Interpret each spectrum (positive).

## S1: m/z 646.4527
115.077:100 [C6H11O2+]
646.451:26 [precursor]
277.217:15 [C18H29O2+]
233.192:13 [C16H25O+]
116.080:9
278.219:5
165.093:4 [C10H13O2+]
234.193:4
121.066:4
147.081:3
133.087:3
159.103:2
163.114:2
247.156:2
209.119:2
321.249:2
644.027:2
279.227:1
517.303:1
89.061:1
113.133:1
-> Tentatively CCCCCCCCc1ccc(OCCOCCOCCOCCOCCOCCOCCOCCOC(=O)CCC)cc1 (C34H60O10, [M+NH4]+). RT 7.7 min.
Ranked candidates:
CCCCCCCCc1ccc(OCCOCCOCCOCCOCCOCCOCCOCCOC(=O)CCC)cc1 as [M+NH4]+ 0.69
CCCCCCCCc1ccc(OCCOCCOCCOCCOCCOCCOCCOCCOCCOCCN)cc1 as [M+H]+ 0.05
C=COCCOCCOCCOCCOCCOCCOCCOCCOCCOc1ccc(CCCCCCCC)cc1 as [M+NH4]+ 0.05
not listed 0.21

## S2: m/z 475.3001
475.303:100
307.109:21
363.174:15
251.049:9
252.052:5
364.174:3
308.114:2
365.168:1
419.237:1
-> C28H44O4P+; most likely C28H43O4P as [M+H]+. No structure assigned. RT 7.8 min.

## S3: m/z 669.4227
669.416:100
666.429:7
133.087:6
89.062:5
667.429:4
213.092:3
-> Best ion formula, uncertain: C36H62NO8S+. The selected precursor is its M+1 isotope peak. RT 8.0 min.

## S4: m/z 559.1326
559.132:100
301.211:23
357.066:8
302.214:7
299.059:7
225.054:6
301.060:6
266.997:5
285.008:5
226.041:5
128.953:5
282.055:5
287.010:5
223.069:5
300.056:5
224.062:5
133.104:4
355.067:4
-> Likely siloxane background ion. This scan alone may not settle the call. RT 8.3 min.

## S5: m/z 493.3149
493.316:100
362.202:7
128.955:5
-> Best ion formula, uncertain: C26H46NaO7+. This ion alone may not settle the call. RT 8.4 min.

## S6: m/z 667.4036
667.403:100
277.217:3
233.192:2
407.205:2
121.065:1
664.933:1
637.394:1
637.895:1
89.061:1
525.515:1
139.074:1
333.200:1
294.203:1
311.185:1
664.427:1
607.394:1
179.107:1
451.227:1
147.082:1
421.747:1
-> Fragments with one fitting formula: 121.065 C8H9O+, 89.061 C4H9O2+. Commonly read as 89.061 (polyethylene glycol unit), though other structures fit. RT 8.9 min.

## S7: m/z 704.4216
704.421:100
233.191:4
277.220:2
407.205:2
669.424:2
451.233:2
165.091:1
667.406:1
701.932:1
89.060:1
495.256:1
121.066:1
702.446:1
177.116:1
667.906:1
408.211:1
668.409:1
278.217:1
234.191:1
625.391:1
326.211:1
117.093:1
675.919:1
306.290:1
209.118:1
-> Fragments with one fitting formula: 121.066 C8H9O+, 89.060 C4H9O2+. Commonly read as 89.060 (polyethylene glycol unit), though other structures fit. RT 8.9 min.

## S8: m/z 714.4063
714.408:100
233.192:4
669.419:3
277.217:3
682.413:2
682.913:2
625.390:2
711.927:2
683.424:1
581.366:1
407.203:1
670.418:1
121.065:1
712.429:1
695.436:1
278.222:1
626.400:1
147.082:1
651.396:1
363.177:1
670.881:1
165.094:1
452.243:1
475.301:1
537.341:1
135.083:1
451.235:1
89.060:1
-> Mass differences fit CO2 to 670.418. Fragments with one fitting formula: 89.060 C4H9O2+. RT 8.9 min.

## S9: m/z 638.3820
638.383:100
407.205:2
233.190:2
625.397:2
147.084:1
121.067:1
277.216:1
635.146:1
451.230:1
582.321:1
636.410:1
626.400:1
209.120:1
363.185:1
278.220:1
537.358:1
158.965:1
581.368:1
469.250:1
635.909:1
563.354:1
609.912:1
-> Mass differences fit C4H8 to 582.321, C2H5NO2 to 563.354. RT 9.0 min.

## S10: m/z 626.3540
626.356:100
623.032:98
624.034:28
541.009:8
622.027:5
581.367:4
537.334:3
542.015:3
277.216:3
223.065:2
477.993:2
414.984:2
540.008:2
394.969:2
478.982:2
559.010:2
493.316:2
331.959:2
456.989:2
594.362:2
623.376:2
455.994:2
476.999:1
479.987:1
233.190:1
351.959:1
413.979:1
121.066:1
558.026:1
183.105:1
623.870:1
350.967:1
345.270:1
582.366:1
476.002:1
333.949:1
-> Best ion formula, uncertain: C32H52NO11+. This scan alone may not settle the call. RT 9.0 min.

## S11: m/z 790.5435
790.544:100 [precursor]
254.213:1 [C15H28NO2+]
255.217:1
-> Best ion formula, uncertain: C45H77NO8P+. This scan alone may not settle the call. RT 9.1 min.
Ranked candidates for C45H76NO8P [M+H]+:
CCC=CCC=CCC=CCC=CCCCCC(=O)OCC(O)COP(=O)(O)OCCNC(=O)CCCCCCCCC=CCC=CCC=CCCCCC 0.10
not listed 0.90

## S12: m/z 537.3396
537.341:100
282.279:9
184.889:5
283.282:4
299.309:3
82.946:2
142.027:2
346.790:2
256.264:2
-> Best ion formula, uncertain: C28H50NaO8+. This ion alone may not settle the call. RT 9.2 min.

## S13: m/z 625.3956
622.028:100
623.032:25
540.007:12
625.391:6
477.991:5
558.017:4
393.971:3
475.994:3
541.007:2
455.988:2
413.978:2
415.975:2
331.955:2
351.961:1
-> Best ion formula, uncertain: C32H58NaO10+. This ion alone may not settle the call. Some main peaks are unassigned, so the spectrum may be mixed. RT 9.2 min.

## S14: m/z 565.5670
310.311:100
282.280:95 [C18H36NO+]
327.339:31 [C20H43N2O+]
299.308:29 [C18H39N2O+]
283.284:28
311.314:23
281.299:22
309.328:20 [C20H41N2+]
328.342:7
284.291:6
300.311:4
184.894:4
284.815:4
346.794:3
312.322:3
547.562:3
242.848:2
-> Ion formula C36H73N2O2+; adduct and structure open. Likely class: Fatty Acyls. RT 9.4 min.

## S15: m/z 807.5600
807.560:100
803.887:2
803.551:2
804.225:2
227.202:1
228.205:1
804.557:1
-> Ion formula C44H80NaO11+; adduct and structure open. This ion alone may not settle the call. RT 9.4 min.

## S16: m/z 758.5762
227.203:100 [C14H27O2+]
228.207:13
758.584:12 [precursor]
756.505:8
476.287:6 [C23H42NO9+]
184.890:5
140.072:5
277.224:5
756.996:5
-> [M+NH4]+ of C42H76O10; probably CCCCCCCCCCCC(=O)OCCOCCOCCOCCOCCOCCOCCOCCOc1ccc(CCCCCCCC)cc1 or a near isomer. RT 9.5 min.
Ranked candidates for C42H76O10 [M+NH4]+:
CCCCCCCCCCCC(=O)OCCOCCOCCOCCOCCOCCOCCOCCOc1ccc(CCCCCCCC)cc1 0.75
not listed 0.25

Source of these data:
Organism or sample type: Homo sapiens
Acquired on: maXis
Preparation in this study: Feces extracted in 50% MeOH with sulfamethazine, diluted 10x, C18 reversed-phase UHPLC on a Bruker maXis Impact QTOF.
Study design: Fecal samples from people with HIV who use opioids and methamphetamine were profiled by untargeted metabolomics. Each sample was run with and without a buffer, alongside blanks and standard mixes. The design mainly compares the two preparations.
Material: feces
Treatment: with buffer
Extract: 50% methanol
Clinical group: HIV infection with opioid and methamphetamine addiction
Method: C18 RP-UHPLC, Bruker maXis Impact
Study: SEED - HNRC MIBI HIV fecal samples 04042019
Keywords: CMI, SEED, HIV, fecal, Human
